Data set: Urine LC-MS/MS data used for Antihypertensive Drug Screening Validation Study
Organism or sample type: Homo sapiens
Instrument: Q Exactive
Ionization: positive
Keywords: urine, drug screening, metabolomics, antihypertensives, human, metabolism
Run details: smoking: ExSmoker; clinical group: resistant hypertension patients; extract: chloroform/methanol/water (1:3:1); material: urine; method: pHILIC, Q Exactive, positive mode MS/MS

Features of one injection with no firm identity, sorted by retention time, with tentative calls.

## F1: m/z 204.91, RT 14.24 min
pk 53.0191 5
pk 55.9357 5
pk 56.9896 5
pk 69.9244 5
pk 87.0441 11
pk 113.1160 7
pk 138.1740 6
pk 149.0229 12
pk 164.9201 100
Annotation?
No confident match or formula.

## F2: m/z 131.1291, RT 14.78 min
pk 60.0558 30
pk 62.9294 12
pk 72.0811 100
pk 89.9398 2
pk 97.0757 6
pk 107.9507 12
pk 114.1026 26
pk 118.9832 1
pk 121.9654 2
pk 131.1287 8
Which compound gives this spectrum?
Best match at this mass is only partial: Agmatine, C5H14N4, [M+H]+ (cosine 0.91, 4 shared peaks). Fragments with one fitting formula: 114.1026 C5H12N3+, 72.0811 C4H10N+.

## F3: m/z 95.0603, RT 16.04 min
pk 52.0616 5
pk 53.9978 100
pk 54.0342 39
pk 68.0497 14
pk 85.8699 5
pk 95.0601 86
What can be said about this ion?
Fragments with one fitting formula: 68.0497 C4H6N+, 54.0342 C3H4N+.

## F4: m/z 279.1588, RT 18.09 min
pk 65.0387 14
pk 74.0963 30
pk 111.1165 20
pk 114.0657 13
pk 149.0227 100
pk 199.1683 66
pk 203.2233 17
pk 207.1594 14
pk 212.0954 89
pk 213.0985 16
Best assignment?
Fragments with one fitting formula: 111.1165 C8H15+, 74.0963 C4H12N+, 65.0387 C5H5+.

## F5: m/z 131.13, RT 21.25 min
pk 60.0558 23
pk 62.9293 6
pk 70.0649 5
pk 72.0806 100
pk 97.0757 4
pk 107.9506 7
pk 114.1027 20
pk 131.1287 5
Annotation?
Fragments with one fitting formula: 114.1027 C5H12N3+, 72.0806 C4H10N+.

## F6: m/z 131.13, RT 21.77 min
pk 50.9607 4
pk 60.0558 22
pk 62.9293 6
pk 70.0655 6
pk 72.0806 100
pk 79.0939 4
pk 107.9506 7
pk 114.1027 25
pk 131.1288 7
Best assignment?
Fragments with one fitting formula: 114.1027 C5H12N3+, 72.0806 C4H10N+, 70.0655 C4H8N+.

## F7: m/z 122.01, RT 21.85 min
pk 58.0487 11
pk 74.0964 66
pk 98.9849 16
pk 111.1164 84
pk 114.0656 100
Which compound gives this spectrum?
Unassigned.

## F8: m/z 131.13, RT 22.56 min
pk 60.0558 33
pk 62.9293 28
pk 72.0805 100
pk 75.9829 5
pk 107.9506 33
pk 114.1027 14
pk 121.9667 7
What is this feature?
Fragments with one fitting formula: 114.1027 C5H12N3+, 72.0805 C4H10N+.

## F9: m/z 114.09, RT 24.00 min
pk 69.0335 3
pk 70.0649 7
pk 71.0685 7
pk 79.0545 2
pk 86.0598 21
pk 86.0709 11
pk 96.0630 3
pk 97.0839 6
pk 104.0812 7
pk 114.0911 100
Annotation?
Fragments with one fitting formula: 86.0709 C3H8N3+, 86.0598 C4H8NO+, 70.0649 C4H8N+, 69.0335 C4H5O+.
